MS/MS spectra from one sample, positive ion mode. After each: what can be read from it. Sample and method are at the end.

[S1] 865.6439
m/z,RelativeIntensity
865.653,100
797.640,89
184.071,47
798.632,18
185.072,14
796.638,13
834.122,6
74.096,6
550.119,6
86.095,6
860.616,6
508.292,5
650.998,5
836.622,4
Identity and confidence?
Fragments with one fitting formula: 86.095 C5H12N+, 74.096 C4H12N+. No formula scored well. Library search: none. tR 15.6 min.

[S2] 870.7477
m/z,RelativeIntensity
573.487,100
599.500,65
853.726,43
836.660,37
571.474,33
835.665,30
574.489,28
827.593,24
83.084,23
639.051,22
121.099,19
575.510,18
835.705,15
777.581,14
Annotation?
Precursor loses H2O + NH3 to 835.705. Fragments with one fitting formula: 83.084 C6H11+. No formula scored well. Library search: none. tR 16.7 min.

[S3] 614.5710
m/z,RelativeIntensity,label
46.065,100,
190.134,20,C13H18O+•
607.550,14,
579.520,13,
90.977,13,
45.033,12,C2H5O+
239.181,11,C18H23+
583.430,10,
466.741,9,
559.222,9,
125.130,8,
104.107,7,
89.056,7,
159.114,6,
Best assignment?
Best ion formula, uncertain: C37H76NO5+. tR 15.5 min.

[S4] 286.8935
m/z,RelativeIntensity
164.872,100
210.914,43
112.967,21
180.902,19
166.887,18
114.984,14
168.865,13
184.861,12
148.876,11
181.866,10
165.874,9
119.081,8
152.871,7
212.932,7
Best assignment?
Reads as inorganic or metal-containing ion. tR 16.1 min.

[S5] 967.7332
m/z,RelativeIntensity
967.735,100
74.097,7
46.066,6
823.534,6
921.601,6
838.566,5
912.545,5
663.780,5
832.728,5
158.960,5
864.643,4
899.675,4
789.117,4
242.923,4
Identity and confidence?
Fragments with one fitting formula: 74.097 C4H12N+, 46.066 C2H8N+. No formula scored well. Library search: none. tR 16.5 min.

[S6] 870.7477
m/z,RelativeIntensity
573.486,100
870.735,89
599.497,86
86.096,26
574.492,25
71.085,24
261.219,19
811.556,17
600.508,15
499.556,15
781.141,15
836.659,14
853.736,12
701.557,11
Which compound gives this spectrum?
Fragments with one fitting formula: 86.096 C5H12N+, 71.085 C5H11+. No formula scored well. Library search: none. tR 16.0 min.

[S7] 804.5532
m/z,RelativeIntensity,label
804.549,100,C44H80NNaO8P+ (precursor)
745.473,19,C41H71NaO8P+
64.978,13,
621.483,12,
342.212,10,
86.093,7,
556.765,6,
495.443,6,
99.115,6,
654.610,5,
165.164,5,C12H21+
758.584,5,
599.504,5,
73.064,5,C4H9O+
What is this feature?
Best ion formula, uncertain: C44H80NNaO8P+. Class: Glycerophospholipids. tR 16.3 min.

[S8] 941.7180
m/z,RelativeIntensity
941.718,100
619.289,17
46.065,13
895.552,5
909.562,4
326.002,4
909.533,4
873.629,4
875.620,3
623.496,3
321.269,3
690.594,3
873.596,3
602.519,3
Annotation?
Fragments with one fitting formula: 46.065 C2H8N+. No formula scored well. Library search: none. tR 15.5 min.

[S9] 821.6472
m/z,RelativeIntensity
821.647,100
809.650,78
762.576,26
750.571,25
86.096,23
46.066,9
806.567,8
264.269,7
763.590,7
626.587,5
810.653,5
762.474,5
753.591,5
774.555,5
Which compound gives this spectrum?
Precursor loses C3H9N to 762.576. Fragments with one fitting formula: 86.096 C5H12N+. No formula scored well. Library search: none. tR 16.3 min.

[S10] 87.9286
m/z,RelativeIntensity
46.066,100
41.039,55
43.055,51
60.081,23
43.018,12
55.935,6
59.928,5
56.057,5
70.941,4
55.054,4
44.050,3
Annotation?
No formula scored well. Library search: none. tR 16.2 min.

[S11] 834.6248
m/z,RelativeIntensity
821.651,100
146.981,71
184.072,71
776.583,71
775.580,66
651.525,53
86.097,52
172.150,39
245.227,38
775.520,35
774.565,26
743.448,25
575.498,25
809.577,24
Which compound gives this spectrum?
Best ion formula, uncertain: C45H89NO10P+. This spectrum alone may not be enough to confirm it. tR 15.9 min.

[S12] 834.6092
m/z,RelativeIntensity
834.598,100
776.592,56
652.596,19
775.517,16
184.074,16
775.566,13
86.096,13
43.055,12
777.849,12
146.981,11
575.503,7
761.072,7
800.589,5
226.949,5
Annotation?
Fragments with one fitting formula: 86.096 C5H12N+, 43.055 C3H7+. No formula scored well. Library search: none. tR 16.1 min.

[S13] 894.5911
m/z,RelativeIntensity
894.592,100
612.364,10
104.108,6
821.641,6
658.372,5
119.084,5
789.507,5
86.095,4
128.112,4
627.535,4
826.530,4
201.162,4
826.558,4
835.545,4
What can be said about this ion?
Precursor loses C5H8 to 826.530. Fragments with one fitting formula: 104.108 C5H14NO+. No formula scored well. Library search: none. tR 15.9 min.

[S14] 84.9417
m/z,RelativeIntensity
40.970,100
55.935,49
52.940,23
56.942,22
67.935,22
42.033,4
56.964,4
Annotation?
Reads as inorganic or metal-containing ion. tR 16.3 min.

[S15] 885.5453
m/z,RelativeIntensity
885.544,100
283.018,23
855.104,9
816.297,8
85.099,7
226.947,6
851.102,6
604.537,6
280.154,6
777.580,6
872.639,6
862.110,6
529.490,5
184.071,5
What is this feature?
A weak lead: PI 36:2, C45H83O13P, [M+Na]+. tR 16.5 min.

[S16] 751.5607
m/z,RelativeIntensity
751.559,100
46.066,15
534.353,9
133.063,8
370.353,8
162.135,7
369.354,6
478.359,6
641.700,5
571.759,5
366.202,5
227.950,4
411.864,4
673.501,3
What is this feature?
Fragments with one fitting formula: 46.066 C2H8N+. No formula scored well. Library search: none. tR 16.5 min.

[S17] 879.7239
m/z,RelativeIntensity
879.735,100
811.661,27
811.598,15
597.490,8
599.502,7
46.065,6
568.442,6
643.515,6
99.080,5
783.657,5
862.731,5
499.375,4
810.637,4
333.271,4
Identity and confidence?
Precursor loses C5H8 to 811.661. Fragments with one fitting formula: 46.065 C2H8N+. No formula scored well. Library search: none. tR 15.9 min.

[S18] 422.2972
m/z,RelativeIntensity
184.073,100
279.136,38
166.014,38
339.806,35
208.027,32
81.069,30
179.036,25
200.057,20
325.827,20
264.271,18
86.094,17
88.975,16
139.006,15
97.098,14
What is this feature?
No formula scored well. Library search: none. tR 16.2 min.

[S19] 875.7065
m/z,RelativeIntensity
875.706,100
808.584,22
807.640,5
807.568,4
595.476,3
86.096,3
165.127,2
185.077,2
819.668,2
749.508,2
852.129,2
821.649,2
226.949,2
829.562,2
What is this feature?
Precursor loses C5H8 to 807.640. Fragments with one fitting formula: 86.096 C5H12N+. No formula scored well. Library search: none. tR 15.7 min.

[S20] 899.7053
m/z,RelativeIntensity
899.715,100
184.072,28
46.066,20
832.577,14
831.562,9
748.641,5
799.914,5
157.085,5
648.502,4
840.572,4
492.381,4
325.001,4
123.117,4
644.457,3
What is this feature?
Fragments with one fitting formula: 123.117 C9H15+, 46.066 C2H8N+. No formula scored well. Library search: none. tR 16.7 min.

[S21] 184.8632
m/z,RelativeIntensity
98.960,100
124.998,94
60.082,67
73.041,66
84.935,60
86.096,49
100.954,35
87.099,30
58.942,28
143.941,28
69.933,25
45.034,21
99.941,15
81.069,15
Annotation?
No formula scored well. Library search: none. tR 16.1 min.

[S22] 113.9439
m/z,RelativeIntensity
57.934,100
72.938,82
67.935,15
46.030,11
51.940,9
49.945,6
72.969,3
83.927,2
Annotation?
Reads as inorganic or metal-containing ion. tR 16.6 min.

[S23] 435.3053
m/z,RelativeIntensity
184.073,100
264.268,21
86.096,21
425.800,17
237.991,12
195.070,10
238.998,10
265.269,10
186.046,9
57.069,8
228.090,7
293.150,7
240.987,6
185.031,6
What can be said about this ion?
Fragments with one fitting formula: 86.096 C5H12N+, 57.069 C4H9+. No formula scored well. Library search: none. tR 16.3 min.

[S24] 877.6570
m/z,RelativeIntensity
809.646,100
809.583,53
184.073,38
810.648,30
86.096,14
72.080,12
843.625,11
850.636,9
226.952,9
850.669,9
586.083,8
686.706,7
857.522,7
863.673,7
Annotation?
Fragments with one fitting formula: 86.096 C5H12N+, 72.080 C4H10N+. No formula scored well. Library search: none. tR 16.6 min.

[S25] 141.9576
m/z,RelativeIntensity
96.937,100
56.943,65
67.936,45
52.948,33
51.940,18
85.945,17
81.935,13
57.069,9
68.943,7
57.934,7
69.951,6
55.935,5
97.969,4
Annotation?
Reads as inorganic or metal-containing ion. tR 16.2 min.

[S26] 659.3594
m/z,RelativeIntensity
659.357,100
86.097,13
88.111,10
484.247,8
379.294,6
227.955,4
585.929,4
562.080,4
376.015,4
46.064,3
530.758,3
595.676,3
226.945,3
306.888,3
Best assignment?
Fragments with one fitting formula: 88.111 C5H14N+, 86.097 C5H12N+, 46.064 C2H8N+. No formula scored well. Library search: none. tR 16.5 min.

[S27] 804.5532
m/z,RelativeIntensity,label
804.552,100,C46H79NO8P+ (precursor)
745.480,22,C43H70O8P+
184.073,19,C5H15NO4P+
86.096,8,C5H12N+
123.118,8,C9H15+
621.482,8,
420.316,6,
724.657,4,
737.509,4,C42H74O8P+
164.004,4,
787.748,4,
758.648,3,
761.533,3,C44H76NO7P+•
746.474,3,C42H69NO8P+
Which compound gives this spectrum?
A weak lead: PC 38:7, C46H78NO8P, [M+H]+. tR 15.4 min.

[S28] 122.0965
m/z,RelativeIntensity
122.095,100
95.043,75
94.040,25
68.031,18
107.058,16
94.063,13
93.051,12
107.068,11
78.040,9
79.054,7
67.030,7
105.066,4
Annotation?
Best ion formula, uncertain: C8H12N+. This spectrum alone may not be enough to confirm it. tR 16.5 min.

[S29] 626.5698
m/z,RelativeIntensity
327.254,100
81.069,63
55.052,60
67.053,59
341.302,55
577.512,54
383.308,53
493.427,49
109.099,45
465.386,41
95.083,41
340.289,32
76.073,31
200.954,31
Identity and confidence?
Best ion formula, uncertain: C38H76NO5+. tR 15.7 min.

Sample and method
Species: Homo sapiens
Instrument: 6545 Q-TOF LC/MS
Sample metadata: dose: 5 uL injection; method: reversed-phase LC
Study: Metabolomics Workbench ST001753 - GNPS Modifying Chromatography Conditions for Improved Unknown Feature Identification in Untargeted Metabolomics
